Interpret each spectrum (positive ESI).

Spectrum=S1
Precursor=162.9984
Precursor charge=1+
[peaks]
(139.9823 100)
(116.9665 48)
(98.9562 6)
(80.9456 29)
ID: Likely inorganic or metal-containing ion. Confidence 0.80. Retention time: 2.2 min.

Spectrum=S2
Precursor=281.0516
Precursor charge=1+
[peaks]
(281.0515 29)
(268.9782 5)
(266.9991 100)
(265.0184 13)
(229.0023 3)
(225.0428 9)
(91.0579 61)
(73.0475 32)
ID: Likely siloxane background ion. Confidence 0.95. Retention time: 2.2 min.

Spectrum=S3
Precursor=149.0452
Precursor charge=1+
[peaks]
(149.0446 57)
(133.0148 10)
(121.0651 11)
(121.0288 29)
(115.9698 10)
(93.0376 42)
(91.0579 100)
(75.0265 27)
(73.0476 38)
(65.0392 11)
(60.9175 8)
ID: No confident formula. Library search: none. Retention time: 2.2 min.

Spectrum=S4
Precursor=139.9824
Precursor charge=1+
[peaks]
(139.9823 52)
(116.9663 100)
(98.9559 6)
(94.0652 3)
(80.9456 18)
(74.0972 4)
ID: Likely inorganic or metal-containing ion. Confidence 0.80. Retention time: 2.2 min.

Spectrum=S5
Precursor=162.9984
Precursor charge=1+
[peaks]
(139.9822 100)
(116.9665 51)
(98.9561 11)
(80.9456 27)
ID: Likely inorganic or metal-containing ion. Confidence 0.80. Retention time: 2.3 min.

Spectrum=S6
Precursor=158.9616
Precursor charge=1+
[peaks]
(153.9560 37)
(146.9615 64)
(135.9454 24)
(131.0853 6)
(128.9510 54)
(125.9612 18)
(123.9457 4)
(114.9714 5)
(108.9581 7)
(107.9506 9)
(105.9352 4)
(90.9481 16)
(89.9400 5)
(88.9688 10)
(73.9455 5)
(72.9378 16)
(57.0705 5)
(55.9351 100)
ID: Likely inorganic or metal-containing ion. Confidence 0.80. Retention time: 2.3 min.

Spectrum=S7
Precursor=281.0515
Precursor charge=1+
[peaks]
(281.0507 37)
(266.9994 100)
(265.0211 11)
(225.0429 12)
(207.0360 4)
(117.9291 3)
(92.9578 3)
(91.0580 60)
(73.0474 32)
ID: Likely siloxane background ion. Confidence 0.95. Retention time: 2.3 min.

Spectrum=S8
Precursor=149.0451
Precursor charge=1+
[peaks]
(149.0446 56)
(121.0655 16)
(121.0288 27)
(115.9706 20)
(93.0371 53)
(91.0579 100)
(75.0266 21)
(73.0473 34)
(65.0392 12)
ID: No confident formula. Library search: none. Retention time: 2.3 min.

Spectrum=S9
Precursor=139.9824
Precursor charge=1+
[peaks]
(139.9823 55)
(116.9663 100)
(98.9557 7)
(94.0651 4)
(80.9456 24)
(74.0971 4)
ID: Likely inorganic or metal-containing ion. Confidence 0.80. Retention time: 2.3 min.

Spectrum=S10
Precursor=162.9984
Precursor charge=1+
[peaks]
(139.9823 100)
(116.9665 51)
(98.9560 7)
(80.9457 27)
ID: Likely inorganic or metal-containing ion. Confidence 0.80. Retention time: 2.4 min.

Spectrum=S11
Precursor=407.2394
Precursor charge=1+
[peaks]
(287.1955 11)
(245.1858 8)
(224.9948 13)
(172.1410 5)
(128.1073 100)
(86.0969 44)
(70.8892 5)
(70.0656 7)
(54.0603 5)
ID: By mass alone: 128.1073 C7H14NO+, 86.0969 C5H12N+, 70.0656 C4H8N+. Commonly read as 86.0969 (leucine or isoleucine immonium), though other structures fit. Candidate ion formulas, none certain: C18H35N2O8+ (62% of fragment height). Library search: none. Retention time: 2.4 min.

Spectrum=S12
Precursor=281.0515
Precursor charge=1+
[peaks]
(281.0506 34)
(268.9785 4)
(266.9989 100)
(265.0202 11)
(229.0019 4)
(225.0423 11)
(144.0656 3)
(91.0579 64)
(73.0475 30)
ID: Likely siloxane background ion. Confidence 0.95. Retention time: 2.4 min.

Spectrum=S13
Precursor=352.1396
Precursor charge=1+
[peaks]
(352.1367 6) "precursor"
(342.7196 5)
(334.1288 100) "C17H20NO6+"
(303.1114 6)
(288.1245 7) "C16H18NO4+"
(274.1064 7)
(273.0961 5)
(273.0551 5)
(264.7277 6)
(224.2285 10)
(224.2034 14)
(184.0962 12)
(70.0659 5) "C4H8N+"
(56.9226 5)
ID: Best ion formula, uncertain: C17H22NO7+. A better scan would help confirm this. Confidence 0.87. Retention time: 2.4 min.

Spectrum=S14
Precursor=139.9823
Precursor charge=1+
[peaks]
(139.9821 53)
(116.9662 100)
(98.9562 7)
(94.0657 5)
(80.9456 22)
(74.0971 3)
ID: Likely inorganic or metal-containing ion. Confidence 0.80. Retention time: 2.4 min.

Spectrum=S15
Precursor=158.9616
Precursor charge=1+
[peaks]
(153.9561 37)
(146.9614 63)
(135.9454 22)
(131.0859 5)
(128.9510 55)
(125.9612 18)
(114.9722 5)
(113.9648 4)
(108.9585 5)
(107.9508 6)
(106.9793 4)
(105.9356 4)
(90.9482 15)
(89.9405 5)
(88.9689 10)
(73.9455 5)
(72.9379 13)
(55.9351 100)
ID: Likely inorganic or metal-containing ion. Confidence 0.80. Retention time: 2.5 min.

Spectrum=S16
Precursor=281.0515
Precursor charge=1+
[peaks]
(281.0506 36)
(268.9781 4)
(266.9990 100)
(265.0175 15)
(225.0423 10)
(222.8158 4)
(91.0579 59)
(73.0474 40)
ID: Likely siloxane background ion. Confidence 0.95. Retention time: 2.5 min.

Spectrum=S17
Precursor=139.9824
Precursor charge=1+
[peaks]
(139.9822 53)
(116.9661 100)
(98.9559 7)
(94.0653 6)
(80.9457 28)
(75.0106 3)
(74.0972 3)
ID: Likely inorganic or metal-containing ion. Confidence 0.80. Retention time: 2.5 min.

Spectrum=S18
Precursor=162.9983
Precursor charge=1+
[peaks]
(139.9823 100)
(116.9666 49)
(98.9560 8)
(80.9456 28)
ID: Likely inorganic or metal-containing ion. Confidence 0.80. Retention time: 2.5 min.

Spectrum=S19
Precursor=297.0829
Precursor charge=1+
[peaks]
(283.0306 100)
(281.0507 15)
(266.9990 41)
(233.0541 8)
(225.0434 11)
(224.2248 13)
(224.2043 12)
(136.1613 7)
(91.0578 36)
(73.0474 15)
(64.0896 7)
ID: Probably not a sample metabolite as such: iron adduct ion, FeC10H25O4S+. Confidence 0.68. Retention time: 2.5 min.

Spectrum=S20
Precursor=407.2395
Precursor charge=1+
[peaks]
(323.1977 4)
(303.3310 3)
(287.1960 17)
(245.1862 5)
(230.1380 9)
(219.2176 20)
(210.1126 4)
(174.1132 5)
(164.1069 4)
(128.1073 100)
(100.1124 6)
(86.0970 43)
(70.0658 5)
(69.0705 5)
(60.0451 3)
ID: By mass alone: 174.1132 C8H16NO3+, 128.1073 C7H14NO+, 100.1124 C6H14N+, 86.0970 C5H12N+. Commonly read as 86.0970 (leucine or isoleucine immonium), though other structures fit. Candidate ion formulas, none certain: C18H35N2O8+ (74% of fragment height). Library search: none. Retention time: 2.5 min.

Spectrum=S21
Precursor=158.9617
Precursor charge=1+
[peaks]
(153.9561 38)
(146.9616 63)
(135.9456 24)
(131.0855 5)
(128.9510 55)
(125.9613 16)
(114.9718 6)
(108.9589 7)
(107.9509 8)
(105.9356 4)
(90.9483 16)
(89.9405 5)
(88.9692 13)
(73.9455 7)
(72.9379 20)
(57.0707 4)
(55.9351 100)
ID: Likely inorganic or metal-containing ion. Confidence 0.80. Retention time: 2.6 min.

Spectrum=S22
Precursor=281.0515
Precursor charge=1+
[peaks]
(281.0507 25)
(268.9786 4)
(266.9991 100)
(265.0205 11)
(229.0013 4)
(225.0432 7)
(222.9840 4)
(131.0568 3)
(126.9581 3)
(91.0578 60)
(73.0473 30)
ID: Likely siloxane background ion. Confidence 0.95. Retention time: 2.6 min.

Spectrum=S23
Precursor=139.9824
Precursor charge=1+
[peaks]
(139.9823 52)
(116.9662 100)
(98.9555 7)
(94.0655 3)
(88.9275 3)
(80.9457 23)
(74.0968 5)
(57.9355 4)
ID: Likely inorganic or metal-containing ion. Confidence 0.80. Retention time: 2.6 min.

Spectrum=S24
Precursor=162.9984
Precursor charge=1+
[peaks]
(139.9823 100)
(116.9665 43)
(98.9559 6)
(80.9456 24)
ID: Likely inorganic or metal-containing ion. Confidence 0.80. Retention time: 2.6 min.

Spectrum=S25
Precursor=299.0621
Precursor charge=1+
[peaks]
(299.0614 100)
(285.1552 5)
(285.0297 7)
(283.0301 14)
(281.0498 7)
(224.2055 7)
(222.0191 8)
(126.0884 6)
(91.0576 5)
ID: Best ion formula, uncertain: C12H16N2O3PS+. A better scan would help confirm this. Retention time: 2.6 min.

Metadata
The study covers: Botrytis cinerea, Bacillus subtilis
Instrument: Q Exactive HF
Study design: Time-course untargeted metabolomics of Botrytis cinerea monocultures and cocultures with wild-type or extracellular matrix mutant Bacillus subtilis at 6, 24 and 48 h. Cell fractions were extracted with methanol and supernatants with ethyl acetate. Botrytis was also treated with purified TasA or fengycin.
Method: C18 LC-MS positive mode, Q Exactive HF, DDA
Study: Botrytis-Bacillus - Interaction
